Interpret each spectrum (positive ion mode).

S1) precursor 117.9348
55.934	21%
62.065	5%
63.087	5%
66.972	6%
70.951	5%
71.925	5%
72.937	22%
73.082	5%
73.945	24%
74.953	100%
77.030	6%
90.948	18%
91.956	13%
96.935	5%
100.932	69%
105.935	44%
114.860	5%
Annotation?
Reads as inorganic or metal-containing ion. Estimated probability 0.80. Elutes at 1.2 min.

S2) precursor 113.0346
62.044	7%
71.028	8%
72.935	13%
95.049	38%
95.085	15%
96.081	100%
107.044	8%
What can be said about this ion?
Composition C4H5N2O2+; not identified further. Much of the strong signal is not assigned to this ion. Elutes at 3.9 min.

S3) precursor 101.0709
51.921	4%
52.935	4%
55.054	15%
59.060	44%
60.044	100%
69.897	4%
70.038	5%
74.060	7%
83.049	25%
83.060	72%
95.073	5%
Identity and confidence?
Tentative composition C4H9N2O+. Estimated probability 0.87. Elutes at 3.4 min.
Peak assignments: 83.060: C4H7N2+ loss of H2O; 74.060: C3H8NO+ loss of HCN; 60.044: C2H6NO+ loss of C2H3N; 59.060: C2H7N2+ loss of C2H2O

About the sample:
Source given for the study: environmental samples
Mass spectrometer: LTQ Orbitrap Velos Pro
Study design: Stream water from hydraulic-fracturing-impacted and unimpacted streams was amended with the biocide DBNPA and incubated in microcosms. The study looks for DBNPA degradation products and brominated by-products over time in biotic and abiotic microcosms.
Sample metadata: time: day 0; health: hydraulic fracturing unimpacted; microcosm type: biotic; material: stream water; treatment: DBNPA biocide; setting: West Elk stream
Study: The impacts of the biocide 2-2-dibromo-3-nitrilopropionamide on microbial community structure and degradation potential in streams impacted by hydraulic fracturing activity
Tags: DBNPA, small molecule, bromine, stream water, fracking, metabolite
